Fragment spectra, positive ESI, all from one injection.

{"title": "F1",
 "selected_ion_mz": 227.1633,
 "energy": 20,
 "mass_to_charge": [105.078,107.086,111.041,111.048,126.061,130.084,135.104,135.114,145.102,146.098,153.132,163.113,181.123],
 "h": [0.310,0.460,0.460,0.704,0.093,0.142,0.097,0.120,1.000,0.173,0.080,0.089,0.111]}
Best ion formula, uncertain: C13H23O3+. This scan alone may not settle the call. Some main peaks are unassigned, so the spectrum may be mixed. Observed at 58 s.

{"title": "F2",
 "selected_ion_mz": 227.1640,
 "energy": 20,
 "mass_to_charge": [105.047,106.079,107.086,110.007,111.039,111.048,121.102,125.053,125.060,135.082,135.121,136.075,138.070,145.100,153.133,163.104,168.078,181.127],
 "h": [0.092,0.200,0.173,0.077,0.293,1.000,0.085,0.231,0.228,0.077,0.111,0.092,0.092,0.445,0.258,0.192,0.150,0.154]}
Best ion formula, uncertain: C13H23O3+. This scan alone may not settle the call. Some main peaks are unassigned, so the spectrum may be mixed. Observed at 54 s.

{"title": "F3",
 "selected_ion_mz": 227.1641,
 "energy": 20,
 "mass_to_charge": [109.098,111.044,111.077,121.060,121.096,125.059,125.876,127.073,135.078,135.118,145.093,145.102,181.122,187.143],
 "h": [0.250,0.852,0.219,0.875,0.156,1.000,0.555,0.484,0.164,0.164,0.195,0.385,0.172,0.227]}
Best ion formula, uncertain: C13H23O3+. Some main peaks are unassigned, so the spectrum may be mixed. Observed at 57 s.

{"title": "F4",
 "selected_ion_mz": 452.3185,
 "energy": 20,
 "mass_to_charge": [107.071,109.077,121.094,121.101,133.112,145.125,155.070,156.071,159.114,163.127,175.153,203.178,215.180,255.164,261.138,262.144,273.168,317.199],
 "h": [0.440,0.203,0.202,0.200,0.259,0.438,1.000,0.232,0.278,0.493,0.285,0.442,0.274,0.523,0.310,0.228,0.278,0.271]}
Ion formula C22H46NO8+; adduct and structure open. This scan alone may not settle the call. Some main peaks are unassigned, so the spectrum may be mixed. Observed at 57 s.

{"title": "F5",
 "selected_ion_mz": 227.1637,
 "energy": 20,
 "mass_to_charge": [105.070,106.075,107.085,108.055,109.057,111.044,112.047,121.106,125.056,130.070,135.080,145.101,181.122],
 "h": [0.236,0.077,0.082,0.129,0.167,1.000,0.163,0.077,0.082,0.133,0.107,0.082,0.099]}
Best ion formula, uncertain: C13H23O3+. This scan alone may not settle the call. Estimated probability 0.72. Observed at 57 s.
Assigned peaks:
  181.122 C11H17O2+
  145.101 C11H13+
  111.044 C6H7O2+
  107.085 C8H11+
  105.070 C8H9+
Possible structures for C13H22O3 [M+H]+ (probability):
  1,1-diethoxynon-2-yn-4-one, CCCCCC(=O)C#CC(OCC)OCC 10%
  none of these 90%

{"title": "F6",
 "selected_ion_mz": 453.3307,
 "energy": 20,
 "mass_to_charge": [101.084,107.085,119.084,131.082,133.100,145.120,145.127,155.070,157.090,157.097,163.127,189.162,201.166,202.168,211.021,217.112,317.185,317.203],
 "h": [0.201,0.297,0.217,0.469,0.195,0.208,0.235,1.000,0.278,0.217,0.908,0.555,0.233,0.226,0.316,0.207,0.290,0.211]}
Best ion formula, uncertain: C30H45O3+. This scan alone may not settle the call. Some main peaks are unassigned, so the spectrum may be mixed. Observed at 56 s.

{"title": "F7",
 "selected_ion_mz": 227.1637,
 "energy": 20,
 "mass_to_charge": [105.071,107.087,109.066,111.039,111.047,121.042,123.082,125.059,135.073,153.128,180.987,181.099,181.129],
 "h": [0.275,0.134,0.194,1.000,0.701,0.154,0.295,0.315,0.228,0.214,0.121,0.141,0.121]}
Best ion formula, uncertain: C13H23O3+. This scan alone may not settle the call. Some main peaks are unassigned, so the spectrum may be mixed. Observed at 57 s.

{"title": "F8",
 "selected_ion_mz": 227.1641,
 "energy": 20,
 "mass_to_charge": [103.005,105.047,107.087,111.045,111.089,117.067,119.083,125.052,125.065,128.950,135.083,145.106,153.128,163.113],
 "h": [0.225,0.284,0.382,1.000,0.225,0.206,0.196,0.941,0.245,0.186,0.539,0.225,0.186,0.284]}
Best ion formula, uncertain: C13H23O3+. This scan alone may not settle the call. Some main peaks are unassigned, so the spectrum may be mixed. Observed at 57 s.

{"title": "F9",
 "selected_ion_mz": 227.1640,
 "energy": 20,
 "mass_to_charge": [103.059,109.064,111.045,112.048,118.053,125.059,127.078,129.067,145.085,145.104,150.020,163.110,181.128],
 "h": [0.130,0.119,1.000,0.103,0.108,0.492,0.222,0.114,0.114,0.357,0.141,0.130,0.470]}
Best ion formula, uncertain: C13H23O3+. Some main peaks are unassigned, so the spectrum may be mixed. Observed at 54 s.

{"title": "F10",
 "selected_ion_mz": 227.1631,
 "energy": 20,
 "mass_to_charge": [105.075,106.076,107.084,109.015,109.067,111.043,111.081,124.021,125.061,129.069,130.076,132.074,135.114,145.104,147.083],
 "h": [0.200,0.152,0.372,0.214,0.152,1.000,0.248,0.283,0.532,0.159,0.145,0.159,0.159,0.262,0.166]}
Best ion formula, uncertain: C13H23O3+. This scan alone may not settle the call. Estimated probability 0.69. Observed at 54 s.
Assigned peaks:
  129.069 C10H9+
  125.061 C7H9O2+
  111.081 C7H11O+
  111.043 C6H7O2+
  107.084 C8H11+

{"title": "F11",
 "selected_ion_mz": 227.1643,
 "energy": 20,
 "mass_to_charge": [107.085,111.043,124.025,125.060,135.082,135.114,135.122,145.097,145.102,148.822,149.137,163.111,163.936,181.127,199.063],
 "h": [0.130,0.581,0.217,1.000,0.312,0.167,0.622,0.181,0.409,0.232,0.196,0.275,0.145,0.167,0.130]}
Best ion formula, uncertain: C13H23O3+. Estimated probability 0.61. Observed at 55 s.
Assigned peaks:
  163.111 C11H15O+
  145.102 C11H13+
  125.060 C7H9O2+
  111.043 C6H7O2+
  107.085 C8H11+

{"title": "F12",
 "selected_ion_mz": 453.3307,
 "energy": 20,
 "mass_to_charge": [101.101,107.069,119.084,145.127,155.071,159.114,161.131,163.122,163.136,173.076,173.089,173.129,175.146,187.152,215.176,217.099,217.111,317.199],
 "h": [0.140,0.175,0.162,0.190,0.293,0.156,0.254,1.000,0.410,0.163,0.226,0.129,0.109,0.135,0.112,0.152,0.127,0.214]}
Best ion formula, uncertain: C30H45O3+. This scan alone may not settle the call. Some main peaks are unassigned, so the spectrum may be mixed. Observed at 56 s.

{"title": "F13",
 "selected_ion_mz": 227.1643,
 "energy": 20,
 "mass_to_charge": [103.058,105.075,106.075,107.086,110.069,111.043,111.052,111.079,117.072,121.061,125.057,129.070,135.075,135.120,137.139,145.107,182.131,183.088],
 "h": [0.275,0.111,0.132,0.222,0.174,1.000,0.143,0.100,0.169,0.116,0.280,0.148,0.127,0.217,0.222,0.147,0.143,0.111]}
Best ion formula, uncertain: C13H23O3+. Some main peaks are unassigned, so the spectrum may be mixed. Observed at 55 s.

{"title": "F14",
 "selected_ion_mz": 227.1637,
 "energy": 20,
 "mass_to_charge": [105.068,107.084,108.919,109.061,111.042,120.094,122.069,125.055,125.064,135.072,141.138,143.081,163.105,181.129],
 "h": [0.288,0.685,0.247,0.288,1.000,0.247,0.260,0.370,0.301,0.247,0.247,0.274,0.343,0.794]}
Best ion formula, uncertain: C13H23O3+. This scan alone may not settle the call. Some main peaks are unassigned, so the spectrum may be mixed. Observed at 56 s.

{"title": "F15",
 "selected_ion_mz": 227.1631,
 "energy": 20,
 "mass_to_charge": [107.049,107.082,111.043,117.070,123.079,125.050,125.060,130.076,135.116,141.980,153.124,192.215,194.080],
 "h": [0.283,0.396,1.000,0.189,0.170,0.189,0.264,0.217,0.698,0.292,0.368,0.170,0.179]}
Best ion formula, uncertain: C13H23O3+. This scan alone may not settle the call. Estimated probability 0.72. Observed at 54 s.
Assigned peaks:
  135.116 C10H15+
  125.060 C7H9O2+
  123.079 C8H11O+
  117.070 C9H9+
  111.043 C6H7O2+
  107.049 C7H7O+
Possible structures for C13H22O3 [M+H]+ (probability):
  1,1-diethoxynon-2-yn-4-one, CCCCCC(=O)C#CC(OCC)OCC 10%
  none of these 90%

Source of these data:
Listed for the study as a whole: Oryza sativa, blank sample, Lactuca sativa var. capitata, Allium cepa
Mass spectrometer: Waters Xevo G2 Q-Tof
Sample metadata: tissue: leaf, stem; growth med: soil (promix and vermiculite); organism: Sesamum indicum
Dataset: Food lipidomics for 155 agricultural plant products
